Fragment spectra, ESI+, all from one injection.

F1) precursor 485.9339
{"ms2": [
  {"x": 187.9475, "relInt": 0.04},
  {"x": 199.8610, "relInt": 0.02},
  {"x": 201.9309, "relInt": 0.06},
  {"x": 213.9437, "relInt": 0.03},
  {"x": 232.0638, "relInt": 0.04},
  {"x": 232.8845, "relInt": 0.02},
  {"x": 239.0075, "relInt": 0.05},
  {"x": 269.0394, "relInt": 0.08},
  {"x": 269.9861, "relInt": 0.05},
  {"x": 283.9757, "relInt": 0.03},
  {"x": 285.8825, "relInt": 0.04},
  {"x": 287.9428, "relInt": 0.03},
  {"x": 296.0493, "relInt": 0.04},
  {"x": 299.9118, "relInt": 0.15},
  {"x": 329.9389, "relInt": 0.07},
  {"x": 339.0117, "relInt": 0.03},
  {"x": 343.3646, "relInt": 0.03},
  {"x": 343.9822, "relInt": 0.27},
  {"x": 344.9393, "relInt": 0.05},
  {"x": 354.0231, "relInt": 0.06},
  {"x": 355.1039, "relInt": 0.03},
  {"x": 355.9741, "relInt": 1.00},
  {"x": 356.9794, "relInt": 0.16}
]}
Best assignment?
Reads as inorganic or metal-containing ion. Elutes at 3.0 min.

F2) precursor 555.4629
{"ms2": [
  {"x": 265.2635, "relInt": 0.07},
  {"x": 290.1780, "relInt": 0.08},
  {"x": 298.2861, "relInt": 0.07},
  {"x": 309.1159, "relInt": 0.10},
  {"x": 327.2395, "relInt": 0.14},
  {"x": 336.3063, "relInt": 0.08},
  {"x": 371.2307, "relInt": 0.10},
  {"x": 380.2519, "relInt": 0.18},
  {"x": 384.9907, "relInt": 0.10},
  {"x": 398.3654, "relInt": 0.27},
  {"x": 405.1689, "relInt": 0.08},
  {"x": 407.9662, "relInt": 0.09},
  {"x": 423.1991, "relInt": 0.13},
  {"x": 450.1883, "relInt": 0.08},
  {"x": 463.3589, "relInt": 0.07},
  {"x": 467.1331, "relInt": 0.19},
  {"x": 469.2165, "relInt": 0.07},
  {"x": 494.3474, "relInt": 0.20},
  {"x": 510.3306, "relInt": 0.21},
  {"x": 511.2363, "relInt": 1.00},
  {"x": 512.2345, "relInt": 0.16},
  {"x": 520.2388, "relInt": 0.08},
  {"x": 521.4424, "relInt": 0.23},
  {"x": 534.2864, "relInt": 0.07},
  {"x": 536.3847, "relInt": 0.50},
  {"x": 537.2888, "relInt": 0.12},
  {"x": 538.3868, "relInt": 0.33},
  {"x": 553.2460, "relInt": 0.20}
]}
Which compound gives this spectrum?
Tentative composition C33H63O6+. Much of the strong signal is not assigned to this ion. Elutes at 17.7 min.

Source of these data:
Organism or sample type: Fungi
Acquired on: amaZon X
Preparation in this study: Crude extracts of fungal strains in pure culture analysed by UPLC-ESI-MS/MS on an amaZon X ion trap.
Material: crude extract of pure fungal culture
Setting: root endosphere isolate
Method: UPLC-ESI-MS/MS, amaZon X
Title: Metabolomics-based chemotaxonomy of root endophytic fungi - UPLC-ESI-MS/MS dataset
